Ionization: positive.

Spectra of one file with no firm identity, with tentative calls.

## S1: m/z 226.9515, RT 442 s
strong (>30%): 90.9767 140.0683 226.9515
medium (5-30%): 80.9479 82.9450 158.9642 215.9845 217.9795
Likely inorganic or metal-containing ion. (p = 0.80)

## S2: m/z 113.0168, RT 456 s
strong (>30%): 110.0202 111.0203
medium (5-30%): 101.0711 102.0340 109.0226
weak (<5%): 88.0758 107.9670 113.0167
Unknown.

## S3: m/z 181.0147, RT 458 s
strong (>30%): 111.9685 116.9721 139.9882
Likely inorganic or metal-containing ion. A better scan would help confirm this. (p = 0.78)

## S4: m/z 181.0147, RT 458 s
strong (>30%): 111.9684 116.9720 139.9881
Likely inorganic or metal-containing ion. A better scan would help confirm this. (p = 0.78)

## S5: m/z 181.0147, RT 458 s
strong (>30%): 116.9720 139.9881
Likely inorganic or metal-containing ion. A better scan would help confirm this. (p = 0.78)

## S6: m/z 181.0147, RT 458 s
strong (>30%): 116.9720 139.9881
Likely inorganic or metal-containing ion. A better scan would help confirm this. (p = 0.78)

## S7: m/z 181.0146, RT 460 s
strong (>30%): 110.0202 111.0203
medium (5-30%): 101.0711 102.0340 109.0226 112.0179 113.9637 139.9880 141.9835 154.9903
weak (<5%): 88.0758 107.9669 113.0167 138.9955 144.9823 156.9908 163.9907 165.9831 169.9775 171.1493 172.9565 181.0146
Likely inorganic or metal-containing ion. A better scan would help confirm this. (p = 0.78)

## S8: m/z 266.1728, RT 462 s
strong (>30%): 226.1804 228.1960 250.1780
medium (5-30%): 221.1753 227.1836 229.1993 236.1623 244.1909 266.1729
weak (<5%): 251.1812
The ion is C13H25NNaO3+. Another ion of the same compound would help confirm this.

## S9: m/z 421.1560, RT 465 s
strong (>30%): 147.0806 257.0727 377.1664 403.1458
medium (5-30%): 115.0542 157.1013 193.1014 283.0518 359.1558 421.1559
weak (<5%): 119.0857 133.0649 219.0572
Formula candidates: C25H26O4P+ (100% of fragment height); C15H25N4O10+ (100% of fragment height). Losses from the precursor: H2O to 403.1458, CO2 to 377.1664.

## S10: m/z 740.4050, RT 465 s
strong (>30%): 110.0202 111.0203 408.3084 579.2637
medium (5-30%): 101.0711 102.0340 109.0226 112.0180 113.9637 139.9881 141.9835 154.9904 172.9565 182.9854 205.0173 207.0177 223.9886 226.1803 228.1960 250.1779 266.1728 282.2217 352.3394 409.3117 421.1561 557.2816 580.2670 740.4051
No confident match or formula.

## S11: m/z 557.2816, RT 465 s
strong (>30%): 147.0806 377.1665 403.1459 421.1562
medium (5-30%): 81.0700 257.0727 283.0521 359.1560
Formula candidates: C34H38FN2O4+ (100% of fragment height); C25H41N4O10+ (100% of fragment height); C35H42O4P+ (100% of fragment height). If right, neutral C34H37FN2O4, [M+H]+.

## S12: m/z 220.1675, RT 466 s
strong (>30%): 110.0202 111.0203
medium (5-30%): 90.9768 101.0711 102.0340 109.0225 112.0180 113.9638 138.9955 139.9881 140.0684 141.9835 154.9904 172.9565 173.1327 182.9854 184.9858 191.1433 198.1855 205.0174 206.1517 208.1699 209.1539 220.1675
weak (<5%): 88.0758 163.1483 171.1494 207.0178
Tentative composition C12H23NNaO+. Another ion of the same compound would help confirm this. Much of the strong signal is not assigned to this ion.

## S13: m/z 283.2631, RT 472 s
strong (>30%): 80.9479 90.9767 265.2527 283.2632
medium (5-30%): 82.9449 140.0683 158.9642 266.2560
The ion is C18H35O2+. A better scan would help confirm this. Much of the strong signal is not assigned to this ion.

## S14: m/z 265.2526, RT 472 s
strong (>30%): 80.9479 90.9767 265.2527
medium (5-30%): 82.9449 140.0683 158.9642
The ion is C18H33O+. Another ion of the same compound would help confirm this. Much of the strong signal is not assigned to this ion.

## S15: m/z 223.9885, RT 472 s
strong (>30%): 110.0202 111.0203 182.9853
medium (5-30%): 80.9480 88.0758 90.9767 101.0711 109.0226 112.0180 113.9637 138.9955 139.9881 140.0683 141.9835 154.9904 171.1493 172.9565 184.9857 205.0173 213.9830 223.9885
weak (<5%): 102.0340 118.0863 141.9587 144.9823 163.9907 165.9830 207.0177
Likely inorganic or metal-containing ion. A better scan would help confirm this. (p = 0.78)

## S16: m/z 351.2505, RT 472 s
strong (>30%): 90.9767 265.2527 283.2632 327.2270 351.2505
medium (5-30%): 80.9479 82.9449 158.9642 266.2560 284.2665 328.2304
Tentative composition C19H36NaO4+. A better scan would help confirm this.

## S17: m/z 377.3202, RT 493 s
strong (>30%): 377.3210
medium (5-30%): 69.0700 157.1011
The ion is C28H41+. Another ion of the same compound would help confirm this. (p = 0.95)

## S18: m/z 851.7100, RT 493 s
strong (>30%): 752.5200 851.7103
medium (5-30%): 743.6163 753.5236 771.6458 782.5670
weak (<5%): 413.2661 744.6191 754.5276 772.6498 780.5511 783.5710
The ion is C53H96NaO6+. A better scan would help confirm this.

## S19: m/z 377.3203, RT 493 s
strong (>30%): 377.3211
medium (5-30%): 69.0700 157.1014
The ion is C28H41+. Another ion of the same compound would help confirm this. (p = 0.93)
